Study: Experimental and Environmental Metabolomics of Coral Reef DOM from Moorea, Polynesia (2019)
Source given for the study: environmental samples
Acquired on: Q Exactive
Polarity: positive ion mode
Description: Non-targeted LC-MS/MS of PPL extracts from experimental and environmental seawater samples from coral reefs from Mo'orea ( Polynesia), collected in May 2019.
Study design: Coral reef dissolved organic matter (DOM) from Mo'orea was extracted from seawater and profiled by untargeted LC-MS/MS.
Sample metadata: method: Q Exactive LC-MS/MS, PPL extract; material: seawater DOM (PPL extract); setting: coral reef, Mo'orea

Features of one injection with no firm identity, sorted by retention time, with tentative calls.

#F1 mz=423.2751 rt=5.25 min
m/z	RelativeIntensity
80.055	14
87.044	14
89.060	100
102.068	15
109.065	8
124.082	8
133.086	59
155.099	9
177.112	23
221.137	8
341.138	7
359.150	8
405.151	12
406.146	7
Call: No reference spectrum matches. Tentative formulas, best first: C24H39O6+, score 0.21. Low-mass fragments fit 133.086 C6H13O3+, 109.065 C7H9O+, 89.060 C4H9O2+, 87.044 C4H7O2+.

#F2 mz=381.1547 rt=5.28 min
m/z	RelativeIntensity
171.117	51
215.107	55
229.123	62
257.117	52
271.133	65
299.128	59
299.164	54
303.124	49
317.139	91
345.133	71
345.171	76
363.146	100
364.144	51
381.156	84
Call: Ion C19H25O8+, likely [M+H]+ of C19H24O8; structure open. Estimated probability 0.93.
Fragment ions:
171.117 = C13H15+
215.107 = C14H15O2+ (loss of C5H10O6)
229.123 = C15H17O2+ (loss of C4H8O6)
257.117 = C16H17O3+ (loss of C3H8O5)
271.133 = C17H19O3+ (loss of C2H6O5)
299.128 = C18H19O4+ (loss of CH6O4)
303.124 = C17H19O5+ (loss of C2H6O3)
317.139 = C18H21O5+ (loss of CH2O2 + H2O)
345.133 = C19H21O6+ (loss of 2 H2O)
381.156 = precursor

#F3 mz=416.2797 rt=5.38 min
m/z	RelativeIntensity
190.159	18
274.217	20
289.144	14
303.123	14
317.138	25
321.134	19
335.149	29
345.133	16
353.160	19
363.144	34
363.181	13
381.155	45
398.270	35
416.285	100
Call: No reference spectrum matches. No formula scored well. Losses from the precursor: H2O to 398.270.

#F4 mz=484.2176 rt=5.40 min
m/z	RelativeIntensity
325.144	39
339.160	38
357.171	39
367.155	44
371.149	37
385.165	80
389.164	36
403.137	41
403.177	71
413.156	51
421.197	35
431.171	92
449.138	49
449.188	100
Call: Ion C23H34NO10+, likely [M+NH4]+ of C23H30O10; structure open. Estimated probability 0.89.
Fragment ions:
325.144 = C20H21O4+ (loss of C3H13NO6)
339.160 = C21H23O4+ (loss of C2H11NO6)
357.171 = C21H25O5+ (loss of C2H9NO5)
367.155 = C22H23O5+ (loss of CH11NO5)
371.149 = C21H23O6+ (loss of C2H11NO4)
385.165 = C22H25O6+ (loss of CH9NO4)
403.177 = C22H27O7+ (loss of CH7NO3)
431.171 = C23H27O8+ (loss of 2 H2O + NH3)

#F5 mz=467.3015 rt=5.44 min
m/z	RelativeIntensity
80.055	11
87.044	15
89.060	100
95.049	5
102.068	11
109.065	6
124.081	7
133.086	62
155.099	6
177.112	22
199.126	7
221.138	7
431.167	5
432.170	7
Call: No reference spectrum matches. Tentative formulas, best first: C26H43O7+, score 0.10. Low-mass fragments fit 133.086 C6H13O3+, 109.065 C7H9O+, 95.049 C6H7O+, 89.060 C4H9O2+, 87.044 C4H7O2+.

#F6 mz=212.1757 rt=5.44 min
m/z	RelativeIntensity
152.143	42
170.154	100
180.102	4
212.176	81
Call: Ion C11H22N3O+, likely [M+H]+ of C11H21N3O; structure open. Estimated probability 0.82.
Fragment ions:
152.143 = C10H18N+ (loss of CH4N2O)
170.154 = C10H20NO+ (loss of CH2N2)
212.176 = precursor

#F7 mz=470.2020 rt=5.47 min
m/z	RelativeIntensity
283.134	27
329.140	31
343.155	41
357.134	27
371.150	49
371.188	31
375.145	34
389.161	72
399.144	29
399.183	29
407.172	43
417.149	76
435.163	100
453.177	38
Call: Ion C22H32NO10+, likely [M+NH4]+ of C22H28O10; structure open.

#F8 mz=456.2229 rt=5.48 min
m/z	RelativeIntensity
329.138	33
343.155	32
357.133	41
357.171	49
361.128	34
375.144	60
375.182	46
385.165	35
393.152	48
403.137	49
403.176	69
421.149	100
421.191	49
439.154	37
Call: Ion C22H34NO9+, likely [M+NH4]+ of C22H30O9; structure open. Estimated probability 0.95.
Fragment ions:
329.138 = C19H21O5+ (loss of C3H13NO4)
343.155 = C20H23O5+ (loss of C2H11NO4)
357.133 = C20H21O6+ (loss of C2H13NO3)
357.171 = C21H25O5+ (loss of CH9NO4)
361.128 = C19H21O7+ (loss of C3H13NO2)
375.144 = C20H23O7+ (loss of C2H11NO2)
385.165 = C22H25O6+ (loss of H9NO3)
403.176 = C22H27O7+ (loss of 2 H2O + NH3)

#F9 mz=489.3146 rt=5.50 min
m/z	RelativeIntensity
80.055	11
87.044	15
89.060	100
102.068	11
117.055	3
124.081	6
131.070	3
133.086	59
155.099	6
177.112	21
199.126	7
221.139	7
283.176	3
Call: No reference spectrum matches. No formula scored well. Low-mass fragments fit 133.086 C6H13O3+, 89.060 C4H9O2+, 87.044 C4H7O2+.

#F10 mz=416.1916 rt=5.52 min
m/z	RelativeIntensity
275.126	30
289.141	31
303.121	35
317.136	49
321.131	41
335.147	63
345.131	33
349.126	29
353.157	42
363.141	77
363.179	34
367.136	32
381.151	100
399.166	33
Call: Ion formula C19H30NO9+; adduct and structure open. A better scan would help confirm this.

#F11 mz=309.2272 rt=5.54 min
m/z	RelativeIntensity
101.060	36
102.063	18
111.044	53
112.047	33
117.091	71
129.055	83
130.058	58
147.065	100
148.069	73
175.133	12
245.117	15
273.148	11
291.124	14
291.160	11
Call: Ion formula probably C15H33O6+. Estimated probability 0.64.
Fragment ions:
101.060 = C5H9O2+
111.044 = C6H7O2+ (loss of C9H26O4)
117.091 = C6H13O2+ (loss of C9H20O4)
129.055 = C6H9O3+ (loss of C9H24O3)
147.065 = C6H11O4+ (loss of C9H22O2)
175.133 = C9H19O3+ (loss of C6H14O3)

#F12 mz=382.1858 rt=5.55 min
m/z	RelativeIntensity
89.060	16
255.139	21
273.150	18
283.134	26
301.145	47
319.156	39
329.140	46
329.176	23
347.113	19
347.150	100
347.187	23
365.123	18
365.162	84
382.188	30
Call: Ion C19H28NO7+, likely [M+NH4]+ of C19H24O7; structure open.

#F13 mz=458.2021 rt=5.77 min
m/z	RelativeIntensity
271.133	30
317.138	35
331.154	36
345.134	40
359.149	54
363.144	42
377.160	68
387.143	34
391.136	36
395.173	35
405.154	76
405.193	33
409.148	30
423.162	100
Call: Ion C21H32NO10+, likely [M+NH4]+ of C21H28O10; structure open. Estimated probability 0.98.
Fragment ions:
317.138 = C18H21O5+ (loss of C3H11NO5)
331.154 = C19H23O5+ (loss of C2H9NO5)
345.134 = C19H21O6+ (loss of C2H11NO4)
359.149 = C20H23O6+ (loss of CH9NO4)
363.144 = C19H23O7+ (loss of C2H9NO3)
377.160 = C20H25O7+ (loss of CH7NO3)
405.154 = C21H25O8+ (loss of 2 H2O + NH3)

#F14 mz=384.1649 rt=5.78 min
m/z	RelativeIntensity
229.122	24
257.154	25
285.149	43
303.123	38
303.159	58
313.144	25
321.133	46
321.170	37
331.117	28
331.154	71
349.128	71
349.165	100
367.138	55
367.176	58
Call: Ion C18H26NO8+, likely [M+NH4]+ of C18H22O8; structure open. Estimated probability 0.96.
Fragment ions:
229.122 = C15H17O2+ (loss of C3H9NO6)
257.154 = C17H21O2+ (loss of CH5NO6)
303.123 = C17H19O5+ (loss of CH7NO3)
321.133 = C17H21O6+ (loss of CH5NO2)
331.117 = C18H19O6+ (loss of 2 H2O + NH3)
349.128 = C18H21O7+ (loss of H2O + NH3)
367.138 = C18H23O8+ (loss of NH3)

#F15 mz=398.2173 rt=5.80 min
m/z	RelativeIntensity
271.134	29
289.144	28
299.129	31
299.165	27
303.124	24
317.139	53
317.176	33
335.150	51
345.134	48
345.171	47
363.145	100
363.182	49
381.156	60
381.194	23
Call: Ion C20H32NO7+, likely [M+NH4]+ of C20H28O7; structure open.

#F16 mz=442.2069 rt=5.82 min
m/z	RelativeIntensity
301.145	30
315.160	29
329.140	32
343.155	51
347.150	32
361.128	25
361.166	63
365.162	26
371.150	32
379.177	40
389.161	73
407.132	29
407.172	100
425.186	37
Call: Ion C21H32NO9+, likely [M+NH4]+ of C21H28O9; structure open.

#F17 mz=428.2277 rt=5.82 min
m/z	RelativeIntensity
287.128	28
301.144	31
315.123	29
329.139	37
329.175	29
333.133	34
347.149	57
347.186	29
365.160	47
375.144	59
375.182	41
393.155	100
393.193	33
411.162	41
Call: Ion C21H34NO8+, likely [M+NH4]+ of C21H30O8; structure open. Estimated probability 0.94.
Fragment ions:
301.144 = C18H21O4+ (loss of C3H13NO4)
315.123 = C18H19O5+ (loss of C3H15NO3)
329.139 = C19H21O5+ (loss of C2H13NO3)
329.175 = C20H25O4+ (loss of CH9NO4)
333.133 = C18H21O6+ (loss of C3H13NO2)
347.149 = C19H23O6+ (loss of C2H11NO2)
347.186 = C20H27O5+ (loss of CH7NO3)
365.160 = C19H25O7+ (loss of C2H9NO)
375.182 = C21H27O6+ (loss of 2 H2O + NH3)

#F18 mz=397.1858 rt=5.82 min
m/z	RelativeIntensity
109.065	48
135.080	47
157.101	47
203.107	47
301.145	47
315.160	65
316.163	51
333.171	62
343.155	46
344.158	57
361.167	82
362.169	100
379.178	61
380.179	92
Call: Ion formula probably C20H29O8+. Estimated probability 0.81.
Fragment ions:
109.065 = C7H9O+
135.080 = C9H11O+
157.101 = C12H13+
203.107 = C13H15O2+ (loss of C7H14O6)
315.160 = C19H23O4+ (loss of CH6O4)
343.155 = C20H23O5+ (loss of 3 H2O)

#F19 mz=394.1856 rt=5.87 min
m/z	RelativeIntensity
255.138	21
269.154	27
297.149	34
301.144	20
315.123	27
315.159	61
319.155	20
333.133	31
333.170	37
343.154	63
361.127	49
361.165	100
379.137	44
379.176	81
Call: Ion formula probably C20H28NO7+. Estimated probability 0.80.
Fragment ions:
255.138 = C17H19O2+ (loss of C3H9NO5)
269.154 = C18H21O2+ (loss of C2H7NO5)
297.149 = C19H21O3+ (loss of CH7NO4)
301.144 = C18H21O4+ (loss of C2H7NO3)
315.123 = C18H19O5+ (loss of C2H9NO2)
315.159 = C19H23O4+ (loss of CH5NO3)
319.155 = C18H23O5+ (loss of C2H5NO2)
333.133 = C18H21O6+ (loss of C2H7NO)
333.170 = C19H25O5+ (loss of CH3NO2)

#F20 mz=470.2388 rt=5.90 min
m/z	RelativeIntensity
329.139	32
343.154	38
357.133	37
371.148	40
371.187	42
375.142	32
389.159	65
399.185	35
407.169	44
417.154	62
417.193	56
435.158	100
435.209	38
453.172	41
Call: Ion C23H36NO9+, likely [M+NH4]+ of C23H32O9; structure open.

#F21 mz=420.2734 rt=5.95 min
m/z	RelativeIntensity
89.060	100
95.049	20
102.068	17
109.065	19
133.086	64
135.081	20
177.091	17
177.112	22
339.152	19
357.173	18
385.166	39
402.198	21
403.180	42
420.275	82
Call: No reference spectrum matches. No formula scored well. Low-mass fragments fit 135.081 C9H11O+, 133.086 C6H13O3+, 109.065 C7H9O+, 95.049 C6H7O+, 89.060 C4H9O2+.

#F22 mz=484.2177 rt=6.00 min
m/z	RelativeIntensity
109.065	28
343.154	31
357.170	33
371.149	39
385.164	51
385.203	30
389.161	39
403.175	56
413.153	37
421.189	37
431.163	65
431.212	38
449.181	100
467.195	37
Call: Ion C23H34NO10+, likely [M+NH4]+ of C23H30O10; structure open. Estimated probability 0.87.
Fragment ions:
109.065 = C7H9O+
343.154 = C20H23O5+ (loss of C3H11NO5)
357.170 = C21H25O5+ (loss of C2H9NO5)
371.149 = C21H23O6+ (loss of C2H11NO4)
385.164 = C22H25O6+ (loss of CH9NO4)
389.161 = C21H25O7+ (loss of C2H9NO3)
403.175 = C22H27O7+ (loss of CH7NO3)
449.181 = C23H29O9+ (loss of H2O + NH3)

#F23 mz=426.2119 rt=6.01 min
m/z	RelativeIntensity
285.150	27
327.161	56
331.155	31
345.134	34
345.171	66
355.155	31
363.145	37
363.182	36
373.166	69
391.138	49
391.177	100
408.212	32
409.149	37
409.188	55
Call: Ion C21H32NO8+, likely [M+NH4]+ of C21H28O8; structure open.

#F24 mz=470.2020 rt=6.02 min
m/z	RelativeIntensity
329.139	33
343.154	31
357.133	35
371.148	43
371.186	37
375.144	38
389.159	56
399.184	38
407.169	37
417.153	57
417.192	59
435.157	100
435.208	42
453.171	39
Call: Ion C22H32NO10+, likely [M+NH4]+ of C22H28O10; structure open. Estimated probability 0.93.
Fragment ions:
329.139 = C19H21O5+ (loss of C3H11NO5)
343.154 = C20H23O5+ (loss of C2H9NO5)
357.133 = C20H21O6+ (loss of C2H11NO4)
371.148 = C21H23O6+ (loss of CH9NO4)
375.144 = C20H23O7+ (loss of C2H9NO3)
389.159 = C21H25O7+ (loss of CH7NO3)
407.169 = C21H27O8+ (loss of CH5NO2)

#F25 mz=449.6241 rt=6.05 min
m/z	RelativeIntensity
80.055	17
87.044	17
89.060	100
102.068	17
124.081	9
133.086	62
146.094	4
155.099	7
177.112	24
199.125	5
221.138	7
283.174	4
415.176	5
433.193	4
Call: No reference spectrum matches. No formula scored well. Low-mass fragments fit 133.086 C6H13O3+, 89.060 C4H9O2+, 87.044 C4H7O2+.

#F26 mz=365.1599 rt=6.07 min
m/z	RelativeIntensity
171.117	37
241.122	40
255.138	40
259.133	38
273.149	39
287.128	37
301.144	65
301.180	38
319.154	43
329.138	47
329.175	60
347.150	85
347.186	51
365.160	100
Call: Ion C19H25O7+, likely [M+H]+ of C19H24O7; structure open. Estimated probability 0.88.
Fragment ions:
171.117 = C13H15+ (loss of C6H10O7)
241.122 = C16H17O2+ (loss of C3H8O5)
255.138 = C17H19O2+ (loss of C2H6O5)
259.133 = C16H19O3+ (loss of C3H6O4)
273.149 = C17H21O3+ (loss of C2H4O4)
287.128 = C17H19O4+ (loss of C2H6O3)
301.144 = C18H21O4+ (loss of CH2O2 + H2O)
319.154 = C18H23O5+ (loss of CH2O2)
329.138 = C19H21O5+ (loss of 2 H2O)
347.150 = C19H23O6+ (loss of H2O)
365.160 = precursor

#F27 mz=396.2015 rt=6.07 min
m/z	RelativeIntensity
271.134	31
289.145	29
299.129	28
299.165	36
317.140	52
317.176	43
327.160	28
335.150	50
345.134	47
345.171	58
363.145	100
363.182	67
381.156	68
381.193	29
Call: Ion C20H30NO7+, likely [M+NH4]+ of C20H26O7; structure open.

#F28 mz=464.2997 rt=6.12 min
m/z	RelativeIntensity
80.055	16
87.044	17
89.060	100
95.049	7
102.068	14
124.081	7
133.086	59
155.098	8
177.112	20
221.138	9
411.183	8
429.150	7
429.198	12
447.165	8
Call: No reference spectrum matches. Tentative formulas, best first: C26H42NO6+, score 0.11. Low-mass fragments fit 133.086 C6H13O3+, 95.049 C6H7O+, 89.060 C4H9O2+, 87.044 C4H7O2+.

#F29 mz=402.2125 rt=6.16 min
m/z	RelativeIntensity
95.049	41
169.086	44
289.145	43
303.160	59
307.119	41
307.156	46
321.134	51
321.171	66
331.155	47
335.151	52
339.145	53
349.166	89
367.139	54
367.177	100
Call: Ion C19H32NO8+, likely [M+NH4]+ of C19H28O8; structure open.
